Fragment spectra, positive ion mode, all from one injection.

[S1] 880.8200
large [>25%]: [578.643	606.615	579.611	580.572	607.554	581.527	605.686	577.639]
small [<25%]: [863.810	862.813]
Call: Best ion formula, uncertain: C55H108NO6+. What was isolated is the M+2 isotope of that ion. Observed at 28.5 min.

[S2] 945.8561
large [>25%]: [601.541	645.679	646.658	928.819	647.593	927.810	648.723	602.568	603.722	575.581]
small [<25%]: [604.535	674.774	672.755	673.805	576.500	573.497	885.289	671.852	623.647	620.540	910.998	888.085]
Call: Best ion formula, uncertain: C59H113N2O6+. Another ion of the same compound would help confirm this. Observed at 28.5 min.

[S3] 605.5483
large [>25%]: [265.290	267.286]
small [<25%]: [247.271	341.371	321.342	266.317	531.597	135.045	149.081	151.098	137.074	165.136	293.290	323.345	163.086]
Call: Best ion formula, uncertain: C39H73O4+. Observed at 28.5 min.

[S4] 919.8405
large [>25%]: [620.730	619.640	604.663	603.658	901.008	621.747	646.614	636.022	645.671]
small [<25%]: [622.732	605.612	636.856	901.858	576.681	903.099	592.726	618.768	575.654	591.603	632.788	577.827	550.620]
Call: Best ion formula, uncertain: C57H111N2O6+. Another ion of the same compound would help confirm this. Observed at 28.5 min.

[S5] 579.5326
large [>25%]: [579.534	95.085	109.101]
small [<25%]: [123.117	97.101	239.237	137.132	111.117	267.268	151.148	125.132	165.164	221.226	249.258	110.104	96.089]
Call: Best ion formula, uncertain: C37H71O4+. Observed at 28.5 min.
Peak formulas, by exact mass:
- 95.085: C7H11+
- 97.101: C7H13+
- 109.101: C8H13+
- 111.117: C8H15+
- 123.117: C9H15+
- 125.132: C9H17+
- 137.132: C10H17+
- 151.148: C11H19+
- 165.164: C12H21+
- 221.226: C16H29+
- 239.237: C16H31O+
- 249.258: C18H33+
- 267.268: C18H35O+
- 579.534: C37H71O4+ (precursor)

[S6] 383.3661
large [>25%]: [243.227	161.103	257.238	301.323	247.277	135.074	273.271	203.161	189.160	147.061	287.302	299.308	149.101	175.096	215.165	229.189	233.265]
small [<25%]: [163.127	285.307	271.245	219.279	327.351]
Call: The ion is C28H47+. A better scan would help confirm this. Some main peaks are unassigned, so the spectrum may be mixed. Observed at 28.6 min.

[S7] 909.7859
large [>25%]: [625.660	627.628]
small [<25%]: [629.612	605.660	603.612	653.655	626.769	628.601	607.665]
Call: Likely formula C57H106O6 ([M+Na]+, ion C57H106NaO6+). Likely class: Glycerolipids. A better scan would help confirm this. Confidence 0.89. Observed at 28.6 min.
Peak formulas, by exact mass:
- 605.660: C42H85O+
- 627.628: C40H83O4+
- 653.655: C44H86NaO+

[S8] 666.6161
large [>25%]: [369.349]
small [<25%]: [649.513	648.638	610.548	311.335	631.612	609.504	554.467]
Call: Best ion formula, uncertain: C45H80NO2+. Observed at 28.7 min.

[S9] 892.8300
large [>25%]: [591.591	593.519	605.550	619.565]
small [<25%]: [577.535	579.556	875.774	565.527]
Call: The ion is C56H110NO6+. A better scan would help confirm this. Observed at 28.7 min.

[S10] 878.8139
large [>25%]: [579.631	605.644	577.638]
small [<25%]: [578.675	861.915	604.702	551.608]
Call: The ion is C55H108NO6+. A better scan would help confirm this. Observed at 28.8 min.

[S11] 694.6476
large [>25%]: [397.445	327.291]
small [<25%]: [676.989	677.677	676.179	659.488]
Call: Best ion formula, uncertain: C47H84NO2+. Some main peaks are unassigned, so the spectrum may be mixed. Observed at 28.8 min.

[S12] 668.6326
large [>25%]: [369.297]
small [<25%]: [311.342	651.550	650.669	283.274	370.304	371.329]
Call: The ion is C45H82NO2+. A better scan would help confirm this. Some main peaks are unassigned, so the spectrum may be mixed. Observed at 28.9 min.

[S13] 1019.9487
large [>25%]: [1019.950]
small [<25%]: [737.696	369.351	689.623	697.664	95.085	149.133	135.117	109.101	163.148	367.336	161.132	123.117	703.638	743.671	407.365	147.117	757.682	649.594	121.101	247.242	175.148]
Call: Best ion formula, uncertain: C72H123O2+. A better scan would help confirm this. Confidence 0.69. Observed at 28.9 min.
Peak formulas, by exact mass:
- 95.085: C7H11+
- 109.101: C8H13+
- 121.101: C9H13+
- 123.117: C9H15+
- 135.117: C10H15+
- 147.117: C11H15+
- 149.133: C11H17+
- 161.132: C12H17+
- 163.148: C12H19+
- 175.148: C13H19+
- 247.242: C18H31+
- 367.336: C27H43+
- 369.351: C27H45+
- 649.594: C45H77O2+
- 689.623: C48H81O2+
- 697.664: C51H85+
- 703.638: C49H83O2+
- 737.696: C54H89+
- 743.671: C52H87O2+
- 1019.950: C72H123O2+ (precursor)
Structure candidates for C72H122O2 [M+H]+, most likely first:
- CC(C)CCCC(C)C1CCC2C3CC=C4CC(CCCCCCCCC=CCCCCCCCC(=O)OC5CCC6(C)C(=CCC7C6CCC6(C)C(C(C)CCCC(C)C)CCC76)C5)CCC4(C)C3CCC12C: 0.25
- none of these: 0.75

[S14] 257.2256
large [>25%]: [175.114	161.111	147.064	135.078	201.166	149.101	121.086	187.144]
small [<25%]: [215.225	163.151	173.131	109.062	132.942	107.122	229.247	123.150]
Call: The ion is C19H29+. A better scan would help confirm this. Some main peaks are unassigned, so the spectrum may be mixed. Observed at 29.0 min.

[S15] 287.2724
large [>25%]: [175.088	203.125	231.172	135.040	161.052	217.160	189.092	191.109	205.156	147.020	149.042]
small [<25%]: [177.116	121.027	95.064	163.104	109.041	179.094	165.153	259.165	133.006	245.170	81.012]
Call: The ion is C21H35+. A better scan would help confirm this. Some main peaks are unassigned, so the spectrum may be mixed. Observed at 29.0 min.

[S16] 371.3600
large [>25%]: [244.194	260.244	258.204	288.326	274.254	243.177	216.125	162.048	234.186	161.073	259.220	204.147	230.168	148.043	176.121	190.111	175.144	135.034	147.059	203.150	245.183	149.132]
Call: Not annotated. Observed at 29.1 min.

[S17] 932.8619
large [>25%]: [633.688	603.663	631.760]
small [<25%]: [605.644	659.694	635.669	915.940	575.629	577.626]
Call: The ion is C59H114NO6+. Observed at 29.1 min.

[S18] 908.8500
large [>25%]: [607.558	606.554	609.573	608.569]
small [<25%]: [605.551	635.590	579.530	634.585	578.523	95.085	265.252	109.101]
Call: Best ion formula, uncertain: C57H112NO6+. What was isolated is the M+2 isotope of that ion. Observed at 29.1 min.

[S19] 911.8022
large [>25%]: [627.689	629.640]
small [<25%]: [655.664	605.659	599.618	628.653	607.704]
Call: The ion is C57H108NaO6+. A better scan would help confirm this. Observed at 29.1 min.

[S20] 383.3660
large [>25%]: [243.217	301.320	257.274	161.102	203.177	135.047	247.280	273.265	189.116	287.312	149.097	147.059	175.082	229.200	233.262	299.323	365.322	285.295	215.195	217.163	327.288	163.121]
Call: The ion is C28H47+. A better scan would help confirm this. Some main peaks are unassigned, so the spectrum may be mixed. Observed at 29.3 min.

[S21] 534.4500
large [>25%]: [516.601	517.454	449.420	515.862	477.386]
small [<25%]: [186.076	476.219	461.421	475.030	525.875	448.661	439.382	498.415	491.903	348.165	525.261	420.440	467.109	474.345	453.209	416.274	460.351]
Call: Best ion formula, uncertain: C33H60NO4+. A better scan would help confirm this. Observed at 29.4 min.

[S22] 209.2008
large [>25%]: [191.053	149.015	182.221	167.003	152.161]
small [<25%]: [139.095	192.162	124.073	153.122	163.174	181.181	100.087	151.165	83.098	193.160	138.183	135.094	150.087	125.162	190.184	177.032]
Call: The ion is C13H25N2+. A better scan would help confirm this. Some main peaks are unassigned, so the spectrum may be mixed. Observed at 29.5 min.

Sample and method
MS platform: LTQ Velos ETD
Run type: pooled QC
Method: LC-MS/MS lipidomics, positive mode
Dataset: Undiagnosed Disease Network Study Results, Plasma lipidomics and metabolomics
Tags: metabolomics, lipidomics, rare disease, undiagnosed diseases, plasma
